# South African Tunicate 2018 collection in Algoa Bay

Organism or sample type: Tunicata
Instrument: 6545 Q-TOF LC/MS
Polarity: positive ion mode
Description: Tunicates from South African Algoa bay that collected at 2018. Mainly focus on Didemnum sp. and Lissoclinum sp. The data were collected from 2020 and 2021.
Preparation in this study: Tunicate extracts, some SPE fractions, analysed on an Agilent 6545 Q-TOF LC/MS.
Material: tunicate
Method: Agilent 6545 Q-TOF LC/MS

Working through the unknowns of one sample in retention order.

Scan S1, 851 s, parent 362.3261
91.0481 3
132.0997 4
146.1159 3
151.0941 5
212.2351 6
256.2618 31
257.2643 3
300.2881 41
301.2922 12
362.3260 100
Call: Composition C20H44NO4+; not identified further. This scan alone may not settle the call.

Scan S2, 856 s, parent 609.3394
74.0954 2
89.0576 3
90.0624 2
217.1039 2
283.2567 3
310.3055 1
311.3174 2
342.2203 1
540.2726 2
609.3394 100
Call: Best ion formula, uncertain: C34H50NaO8+. This scan alone may not settle the call.

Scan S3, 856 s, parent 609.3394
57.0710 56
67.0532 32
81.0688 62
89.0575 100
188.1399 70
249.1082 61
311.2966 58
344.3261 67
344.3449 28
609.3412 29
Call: Best ion formula, uncertain: C34H50NaO8+. This scan alone may not settle the call.

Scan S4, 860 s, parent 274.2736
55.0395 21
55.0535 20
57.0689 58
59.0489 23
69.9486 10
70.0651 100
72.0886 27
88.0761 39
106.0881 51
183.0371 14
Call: Composition C16H36NO2+; not identified further. This scan alone may not settle the call. Confidence 0.98.
Fragment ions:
  55.0535: C4H7+
  57.0689: C4H9+
  59.0489: C3H7O+

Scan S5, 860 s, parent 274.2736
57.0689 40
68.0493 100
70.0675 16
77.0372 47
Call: Likely formula C16H35NO2 ([M+H]+, ion C16H36NO2+). Confidence 0.83.
Fragment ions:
  57.0689: C4H9+
  68.0493: C4H6N+
Candidates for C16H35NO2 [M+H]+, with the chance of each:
  Lauryldiethanolamine, CCCCCCCCCCCCN(CCO)CCO, p=0.30
  CCCCCCCCCCN(CCO)CCOCC (in silico), p=0.04
  something else, p=0.66

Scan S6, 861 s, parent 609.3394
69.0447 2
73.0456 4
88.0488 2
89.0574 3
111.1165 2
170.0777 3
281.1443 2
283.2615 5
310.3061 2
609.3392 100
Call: Best ion formula, uncertain: C34H50NaO8+. This scan alone may not settle the call.

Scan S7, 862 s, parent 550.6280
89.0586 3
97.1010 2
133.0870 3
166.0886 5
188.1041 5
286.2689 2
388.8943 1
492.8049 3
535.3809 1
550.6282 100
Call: Best ion formula, uncertain: C38H80N+.

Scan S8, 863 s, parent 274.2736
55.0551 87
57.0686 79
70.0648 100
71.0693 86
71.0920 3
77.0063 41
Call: Composition C16H36NO2+; not identified further. This scan alone may not settle the call.

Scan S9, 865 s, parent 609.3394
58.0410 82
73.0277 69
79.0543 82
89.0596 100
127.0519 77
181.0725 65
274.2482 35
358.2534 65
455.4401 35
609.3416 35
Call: Best ion formula, uncertain: C34H50NaO8+. This scan alone may not settle the call. Confidence 0.70.
Fragment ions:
  73.0277: C3H5O2+
  79.0543: C6H7+
  609.3416: precursor

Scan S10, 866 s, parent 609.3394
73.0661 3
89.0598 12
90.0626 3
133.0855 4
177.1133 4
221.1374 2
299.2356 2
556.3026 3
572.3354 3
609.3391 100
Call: Best ion formula, uncertain: C34H50NaO8+. This scan alone may not settle the call. Confidence 0.67.
Fragment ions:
  572.3354: C33H48O8+•
  609.3391: precursor

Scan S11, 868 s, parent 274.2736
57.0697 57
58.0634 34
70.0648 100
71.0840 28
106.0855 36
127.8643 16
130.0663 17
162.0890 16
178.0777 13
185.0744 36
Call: Tentatively Lauryldiethanolamine, CCCCCCCCCCCCN(CCO)CCO or a related isomer (C16H35NO2, [M+H]+). Class: Fatty Acyls. Confidence 0.61.
Fragment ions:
  57.0697: C4H9+
  70.0648: C4H8N+
  106.0855: C4H12NO2+
Candidates, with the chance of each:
  Lauryldiethanolamine, CCCCCCCCCCCCN(CCO)CCO as [M+H]+, p=0.44
  Ethyl myristate, CCCCCCCCCCCCCC(=O)OCC as [M+NH4]+, p=0.12
  something else, p=0.44

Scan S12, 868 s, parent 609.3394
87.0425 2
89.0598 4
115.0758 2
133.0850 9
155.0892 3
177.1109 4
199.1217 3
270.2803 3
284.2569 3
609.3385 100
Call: Best ion formula, uncertain: C34H50NaO8+. This scan alone may not settle the call.

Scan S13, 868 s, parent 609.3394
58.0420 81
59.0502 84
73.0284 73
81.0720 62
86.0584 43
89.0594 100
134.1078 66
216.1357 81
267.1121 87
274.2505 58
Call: Best ion formula, uncertain: C34H50NaO8+. This scan alone may not settle the call.

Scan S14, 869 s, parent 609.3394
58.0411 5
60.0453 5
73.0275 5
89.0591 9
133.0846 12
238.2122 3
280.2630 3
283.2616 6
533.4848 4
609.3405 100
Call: Best ion formula, uncertain: C34H50NaO8+. Another ion of the same compound would help confirm this.

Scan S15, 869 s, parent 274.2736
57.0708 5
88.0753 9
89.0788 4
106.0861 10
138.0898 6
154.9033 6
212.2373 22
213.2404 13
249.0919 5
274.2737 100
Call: Likely Lauryldiethanolamine, CCCCCCCCCCCCN(CCO)CCO or a close isomer (C16H35NO2, [M+H]+). This scan alone may not settle the call. Confidence 0.89.
Fragment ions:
  57.0708: C4H9+
  88.0753: C4H10NO+
  106.0861: C4H12NO2+
  212.2373: C14H30N+ (loss of C2H6O2)
  274.2737: precursor
Candidates, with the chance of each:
  Lauryldiethanolamine, CCCCCCCCCCCCN(CCO)CCO as [M+H]+, p=0.39
  Palmitic acid, CCCCCCCCCCCCCCCC(=O)O as [M+NH4]+, p=0.05
  something else, p=0.56
